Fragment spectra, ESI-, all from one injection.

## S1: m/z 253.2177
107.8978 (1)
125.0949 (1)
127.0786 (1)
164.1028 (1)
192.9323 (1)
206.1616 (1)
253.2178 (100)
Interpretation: Ion formula probably C16H29O2-. tR 8.2 min.

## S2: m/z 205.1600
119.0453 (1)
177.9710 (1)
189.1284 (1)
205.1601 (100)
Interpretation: C14H21O-; most likely C14H22O as [M-H]-. No structure assigned. tR 8.3 min.

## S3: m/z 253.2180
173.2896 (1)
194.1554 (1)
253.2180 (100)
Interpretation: Ion formula C16H29O2-; adduct and structure open. This scan alone may not settle the call. tR 8.3 min.

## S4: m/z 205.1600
187.1118 (2)
189.1291 (5) (C13H17O- (CH4 lost))
205.1598 (100) (C14H21O- precursor)
Interpretation: C14H21O-; most likely C14H22O as [M-H]-. No structure assigned. This scan alone may not settle the call. tR 8.3 min.
Ranked candidates for C14H22O [M-H]-: 2,6-Di-tert-butylphenol, CC(C)(C)c1cccc(C(C)(C)C)c1O (0.26); 2,4-di-tert-Butylphenol, CC(C)(C)c1ccc(O)c(C(C)(C)C)c1 (0.08); 2,5-Di-tert-butylphenol, CC(C)(C)c1ccc(C(C)(C)C)c(O)c1 (0.05); none of these (0.61)

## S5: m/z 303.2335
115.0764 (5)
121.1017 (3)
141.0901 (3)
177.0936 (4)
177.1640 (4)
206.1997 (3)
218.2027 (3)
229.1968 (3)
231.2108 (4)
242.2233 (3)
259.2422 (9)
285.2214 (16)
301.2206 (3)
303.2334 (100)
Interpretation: Ion formula C20H31O2-; adduct and structure open. tR 8.4 min.

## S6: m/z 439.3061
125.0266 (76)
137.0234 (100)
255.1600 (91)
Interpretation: Ion formula probably C25H43O6-. This scan alone may not settle the call. tR 8.5 min.

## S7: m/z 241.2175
223.2067 (14) (C15H27O- (H2O lost))
224.9861 (7)
241.2175 (100) (C15H29O2- precursor)
Interpretation: Ion formula C15H29O2-; adduct and structure open. This scan alone may not settle the call. tR 8.5 min.

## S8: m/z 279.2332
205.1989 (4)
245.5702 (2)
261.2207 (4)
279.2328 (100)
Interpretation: Ion formula C18H31O2-; adduct and structure open. tR 8.5 min.

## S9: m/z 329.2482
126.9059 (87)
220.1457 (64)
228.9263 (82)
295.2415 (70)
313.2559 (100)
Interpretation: Ion formula probably C22H33O2-. This scan alone may not settle the call. The spectrum may be mixed. tR 8.6 min.

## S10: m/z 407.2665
389.2544 (100) (C20H37O7- (H2O lost))
390.2545 (24)
407.2682 (31) (C20H39O8- precursor)
Interpretation: Ion formula probably C20H39O8-. This scan alone may not settle the call. tR 8.7 min.

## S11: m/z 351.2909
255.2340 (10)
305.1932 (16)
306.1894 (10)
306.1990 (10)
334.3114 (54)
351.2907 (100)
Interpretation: Ion formula probably C22H39O3-. tR 8.8 min.

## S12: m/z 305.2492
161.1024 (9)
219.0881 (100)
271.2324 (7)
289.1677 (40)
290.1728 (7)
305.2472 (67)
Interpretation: Ion formula probably C20H33O2-. This scan alone may not settle the call. Some main peaks are unassigned, so the spectrum may be mixed. The spectrum may be mixed. tR 8.8 min.

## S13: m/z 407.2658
152.9686 (7) (C2HO8-)
389.2555 (100) (C20H37O7- (H2O lost))
390.2569 (43)
391.2547 (8)
407.2657 (33) (C20H39O8- precursor)
Interpretation: Ion formula probably C20H39O8-. This scan alone may not settle the call. tR 8.8 min.

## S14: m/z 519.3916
473.3841 (100) (C27H53O6- (CH2O2 lost))
475.3916 (38)
Interpretation: Ion formula probably C28H55O8-. tR 8.8 min.

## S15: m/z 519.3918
473.3724 (68)
473.3861 (100) (C27H53O6- (CH2O2 lost))
Interpretation: Ion formula probably C28H55O8-. This scan alone may not settle the call. tR 8.9 min.

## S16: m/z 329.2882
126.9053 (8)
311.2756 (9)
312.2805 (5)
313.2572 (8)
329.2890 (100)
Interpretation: Ion formula probably C20H41OS-. This scan alone may not settle the call. tR 8.9 min.

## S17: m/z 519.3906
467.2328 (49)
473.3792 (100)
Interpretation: Ion formula probably C28H55O8-. This scan alone may not settle the call. tR 8.9 min.

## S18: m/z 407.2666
389.2558 (100) (C20H37O7- (H2O lost))
390.2566 (22)
407.2671 (40) (C20H39O8- precursor)
Interpretation: Ion formula probably C20H39O8-. This scan alone may not settle the call. tR 8.9 min.

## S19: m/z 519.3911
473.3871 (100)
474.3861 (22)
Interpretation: Ion formula C28H55O8-; adduct and structure open. tR 8.9 min.

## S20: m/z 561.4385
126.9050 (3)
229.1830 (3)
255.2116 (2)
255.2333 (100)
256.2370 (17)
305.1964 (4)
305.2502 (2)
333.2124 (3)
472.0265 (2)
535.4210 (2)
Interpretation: Formula candidates: C31H61O8- 0.80. If C31H61O8-: fragments: 305.1964 C15H29O6-, 255.2333 C16H31O2-. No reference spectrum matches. tR 8.9 min.

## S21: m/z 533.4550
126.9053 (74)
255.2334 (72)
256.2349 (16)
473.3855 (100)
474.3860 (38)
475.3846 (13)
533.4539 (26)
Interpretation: Ion formula C32H62NaO4-; adduct and structure open. Another ion of the same compound would help confirm this. Some main peaks are unassigned, so the spectrum may be mixed. The spectrum may be mixed. tR 8.9 min.

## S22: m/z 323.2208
255.2324 (100) (C16H31O2- (CHNaO2 lost))
256.2370 (28)
Interpretation: Ion formula C17H32NaO4-; adduct and structure open. Another ion of the same compound would help confirm this. tR 8.9 min.

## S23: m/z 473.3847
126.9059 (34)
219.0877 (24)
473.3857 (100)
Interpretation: Ion formula probably C27H53O6-. Another ion of the same compound would help confirm this. tR 8.9 min.

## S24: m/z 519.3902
126.9048 (26)
473.3859 (100) (C27H53O6- (CH2O2 lost))
474.3861 (37)
Interpretation: Ion formula C28H55O8-; adduct and structure open. This scan alone may not settle the call. tR 9.0 min.

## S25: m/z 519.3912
473.3868 (100) (C27H53O6- (CH2O2 lost))
474.3914 (41)
Interpretation: Ion formula probably C28H55O8-. tR 9.0 min.

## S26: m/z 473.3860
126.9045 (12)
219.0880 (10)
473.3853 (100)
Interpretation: Ion formula probably C27H53O6-. Another ion of the same compound would help confirm this. tR 9.1 min.

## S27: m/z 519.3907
281.2486 (62) (C18H33O2-)
473.3850 (100) (C27H53O6- (CH2O2 lost))
474.3917 (54)
Interpretation: Ion formula probably C28H55O8-. tR 9.1 min.

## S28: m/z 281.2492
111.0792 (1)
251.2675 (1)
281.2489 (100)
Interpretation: Ion formula C18H33O2-; adduct and structure open. This scan alone may not settle the call. tR 9.1 min.

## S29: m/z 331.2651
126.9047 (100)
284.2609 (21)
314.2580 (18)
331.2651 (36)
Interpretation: Ion formula C22H35O2-; adduct and structure open. This scan alone may not settle the call. tR 9.1 min.

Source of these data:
Species: Asparagopsis taxiformis
Mass spectrometer: Bruker timsTOF
Preparation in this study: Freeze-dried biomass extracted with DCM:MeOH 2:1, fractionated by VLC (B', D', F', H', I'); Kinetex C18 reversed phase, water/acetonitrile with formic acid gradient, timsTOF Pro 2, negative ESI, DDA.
Time: Spring
Extract: crude extract
Sampling year: 2022
Material: gametophyte thalli
Data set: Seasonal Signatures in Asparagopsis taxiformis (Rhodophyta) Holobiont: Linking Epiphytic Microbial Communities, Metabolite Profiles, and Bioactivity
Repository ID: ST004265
